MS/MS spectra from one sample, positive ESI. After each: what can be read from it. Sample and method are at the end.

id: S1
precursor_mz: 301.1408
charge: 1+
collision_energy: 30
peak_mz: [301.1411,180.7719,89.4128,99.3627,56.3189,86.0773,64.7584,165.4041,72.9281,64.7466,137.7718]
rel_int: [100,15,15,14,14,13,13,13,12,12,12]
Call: Composition C16H22NaO4+; not identified further. A better scan would help confirm this. Some main peaks are unassigned, so the spectrum may be mixed. Elutes at 1.8 min.

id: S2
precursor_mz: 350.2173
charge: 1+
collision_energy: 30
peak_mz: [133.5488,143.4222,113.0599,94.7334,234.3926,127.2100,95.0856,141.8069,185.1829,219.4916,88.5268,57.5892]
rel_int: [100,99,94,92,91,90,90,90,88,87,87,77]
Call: Composition C16H32NO7+; not identified further. A better scan would help confirm this. Some main peaks are unassigned, so the spectrum may be mixed. Elutes at 1.8 min.

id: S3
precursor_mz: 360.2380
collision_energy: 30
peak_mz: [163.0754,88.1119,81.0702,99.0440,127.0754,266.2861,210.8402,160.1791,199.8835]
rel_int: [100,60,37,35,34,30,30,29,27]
label: ["C10H11O2+","C5H14N+","C6H9+","C5H7O2+","C7H11O2+",null,null,null,null]
Call: Best ion formula, uncertain: C18H34NO6+. The spectrum may be mixed. Elutes at 1.8 min.

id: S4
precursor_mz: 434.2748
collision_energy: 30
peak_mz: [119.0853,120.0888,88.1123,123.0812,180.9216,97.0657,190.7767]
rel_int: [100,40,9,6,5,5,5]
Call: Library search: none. No formula scored well. Small ions: 119.0853 C9H11+, 88.1123 C5H14N+. The spectrum may be mixed. Elutes at 1.8 min.

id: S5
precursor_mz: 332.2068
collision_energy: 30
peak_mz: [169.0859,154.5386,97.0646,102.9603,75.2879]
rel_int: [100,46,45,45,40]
label: ["C9H13O3+",null,"C6H9O+",null,null]
Call: Best ion formula, uncertain: C16H30NO6+. A better scan would help confirm this. The spectrum may be mixed. Elutes at 1.8 min.

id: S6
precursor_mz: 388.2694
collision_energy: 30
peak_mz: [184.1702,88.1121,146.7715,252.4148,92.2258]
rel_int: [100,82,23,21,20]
label: ["C11H22NO+","C5H14N+",null,null,null]
Call: Best ion formula, uncertain: C20H38NO6+. A better scan would help confirm this. The spectrum may be mixed. Elutes at 1.8 min.

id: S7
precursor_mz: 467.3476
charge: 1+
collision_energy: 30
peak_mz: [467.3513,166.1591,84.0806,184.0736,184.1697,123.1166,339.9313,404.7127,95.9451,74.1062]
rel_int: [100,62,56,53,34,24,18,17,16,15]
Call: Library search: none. No formula scored well. Small ions: 166.1591 C11H20N+, 123.1166 C9H15+, 84.0806 C5H10N+. The spectrum may be mixed. Elutes at 1.8 min.

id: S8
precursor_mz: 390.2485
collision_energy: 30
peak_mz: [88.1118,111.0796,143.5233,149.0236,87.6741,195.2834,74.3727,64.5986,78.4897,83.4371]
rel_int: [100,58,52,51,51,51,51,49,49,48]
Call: Best ion formula, uncertain: C19H36NO7+. A better scan would help confirm this. Some main peaks are unassigned, so the spectrum may be mixed. Elutes at 1.8 min.

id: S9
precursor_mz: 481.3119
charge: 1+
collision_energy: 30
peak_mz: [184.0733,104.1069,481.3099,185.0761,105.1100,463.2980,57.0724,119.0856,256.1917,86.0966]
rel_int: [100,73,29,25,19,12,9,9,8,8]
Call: A weak lead: LPC 15:1, C23H46NO7P, [M+H]+. What was isolated is the M+1 isotope of that ion. Elutes at 1.9 min.

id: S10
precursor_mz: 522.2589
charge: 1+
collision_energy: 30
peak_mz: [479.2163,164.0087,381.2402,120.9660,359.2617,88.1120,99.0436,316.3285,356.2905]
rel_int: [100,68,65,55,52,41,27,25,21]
label: ["C23H37NaO7P+ (loss of C2H5N)","C2H8NNaO4P+",null,null,null,"C5H14N+","C5H7O2+",null,null]
Call: A weak lead: LPE 20:5, C25H42NO7P, [M+Na]+. Elutes at 1.9 min.

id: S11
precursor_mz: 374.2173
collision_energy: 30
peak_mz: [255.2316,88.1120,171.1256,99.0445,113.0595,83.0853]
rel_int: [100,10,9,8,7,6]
label: ["C16H31O2+","C5H14N+",null,"C5H7O2+","C6H9O2+","C6H11+"]
Call: Best ion formula, uncertain: C18H32NO7+. A better scan would help confirm this. The spectrum may be mixed. Elutes at 1.9 min.

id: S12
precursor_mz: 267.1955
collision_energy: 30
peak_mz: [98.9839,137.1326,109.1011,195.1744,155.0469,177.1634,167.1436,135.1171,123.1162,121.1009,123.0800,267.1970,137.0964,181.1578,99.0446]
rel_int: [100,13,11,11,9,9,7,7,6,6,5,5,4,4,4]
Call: Composition C16H27O3+; not identified further. A better scan would help confirm this. Some main peaks are unassigned, so the spectrum may be mixed. The spectrum may be mixed. Elutes at 1.9 min.

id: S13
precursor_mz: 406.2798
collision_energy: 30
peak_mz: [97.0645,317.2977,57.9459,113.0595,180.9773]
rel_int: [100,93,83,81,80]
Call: Best ion formula, uncertain: C20H40NO7+. This ion alone may not settle the call. Some main peaks are unassigned, so the spectrum may be mixed. The spectrum may be mixed. Elutes at 1.9 min.

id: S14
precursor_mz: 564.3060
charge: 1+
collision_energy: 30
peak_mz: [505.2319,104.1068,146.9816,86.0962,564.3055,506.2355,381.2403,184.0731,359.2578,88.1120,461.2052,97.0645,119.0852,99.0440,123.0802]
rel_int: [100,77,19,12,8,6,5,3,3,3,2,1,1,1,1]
label: ["C25H39NaO7P+ (loss of C3H9N)","C5H14NO+","C2H5NaO4P+","C5H12N+","precursor",null,null,null,null,null,null,null,null,null,null]
Call: Likely the lipid LPC 20:5 (C28H48NO7P, [M+Na]+). Elutes at 1.9 min.

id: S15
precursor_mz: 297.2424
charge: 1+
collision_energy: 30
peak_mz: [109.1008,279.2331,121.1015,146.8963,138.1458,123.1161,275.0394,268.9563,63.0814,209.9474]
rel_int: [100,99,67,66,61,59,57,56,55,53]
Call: A weak lead: FA 18:2;O, C18H32O3, [M+H]+. The spectrum may be mixed. Elutes at 1.9 min.

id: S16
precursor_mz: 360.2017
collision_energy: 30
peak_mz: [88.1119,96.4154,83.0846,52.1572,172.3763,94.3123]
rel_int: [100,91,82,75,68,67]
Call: Best ion formula, uncertain: C17H30NO7+. This ion alone may not settle the call. Some main peaks are unassigned, so the spectrum may be mixed. The spectrum may be mixed. Elutes at 1.9 min.

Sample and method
Acquired on: Thermo Orbitrap ID-X Tribrid
This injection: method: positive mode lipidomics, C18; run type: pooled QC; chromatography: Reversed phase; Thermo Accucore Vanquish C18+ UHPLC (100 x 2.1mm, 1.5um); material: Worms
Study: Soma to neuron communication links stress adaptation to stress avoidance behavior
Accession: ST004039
